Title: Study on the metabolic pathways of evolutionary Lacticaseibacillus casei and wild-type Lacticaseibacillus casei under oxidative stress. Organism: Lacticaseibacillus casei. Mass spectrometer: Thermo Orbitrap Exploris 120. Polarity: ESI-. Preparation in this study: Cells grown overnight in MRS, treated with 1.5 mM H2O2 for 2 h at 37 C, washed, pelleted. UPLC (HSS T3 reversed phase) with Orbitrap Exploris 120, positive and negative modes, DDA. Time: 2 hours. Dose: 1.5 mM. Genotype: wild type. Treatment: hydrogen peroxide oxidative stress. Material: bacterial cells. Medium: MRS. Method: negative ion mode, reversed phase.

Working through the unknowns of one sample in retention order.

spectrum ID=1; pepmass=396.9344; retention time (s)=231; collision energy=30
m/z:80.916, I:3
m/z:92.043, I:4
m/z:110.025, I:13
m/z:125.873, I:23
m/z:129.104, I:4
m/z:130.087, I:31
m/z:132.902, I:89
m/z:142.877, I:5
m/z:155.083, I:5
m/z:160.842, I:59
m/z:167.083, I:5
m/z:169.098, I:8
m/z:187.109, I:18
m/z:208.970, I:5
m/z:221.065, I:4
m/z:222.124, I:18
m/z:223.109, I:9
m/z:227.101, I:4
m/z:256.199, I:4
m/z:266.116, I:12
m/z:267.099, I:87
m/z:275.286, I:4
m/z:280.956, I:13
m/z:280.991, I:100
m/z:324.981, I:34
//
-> Low-mass fragments fit 169.098 C8H13N2O2-, 155.083 C7H11N2O2-, 130.087 C6H12NO2-, 110.025 C5H4NO2-. No formula scored well. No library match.

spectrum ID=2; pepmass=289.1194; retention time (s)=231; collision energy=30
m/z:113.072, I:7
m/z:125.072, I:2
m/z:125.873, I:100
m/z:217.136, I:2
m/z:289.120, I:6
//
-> C15H17N2O4-; most likely C15H18N2O4 as [M-H]-. No structure assigned. Much of the strong signal is not assigned to this ion.

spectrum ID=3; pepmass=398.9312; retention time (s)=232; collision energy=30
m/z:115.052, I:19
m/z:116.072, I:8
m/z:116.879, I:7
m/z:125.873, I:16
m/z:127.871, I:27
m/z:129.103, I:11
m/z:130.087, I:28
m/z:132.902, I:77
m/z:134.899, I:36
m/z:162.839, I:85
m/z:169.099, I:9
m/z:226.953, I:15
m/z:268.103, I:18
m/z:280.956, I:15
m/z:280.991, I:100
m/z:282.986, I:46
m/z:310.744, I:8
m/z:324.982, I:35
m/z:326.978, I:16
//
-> Low-mass fragments fit 130.087 C6H12NO2-, 129.103 C6H13N2O-, 116.072 C5H10NO2-, 115.052 C4H7N2O2-. No formula scored well. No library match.
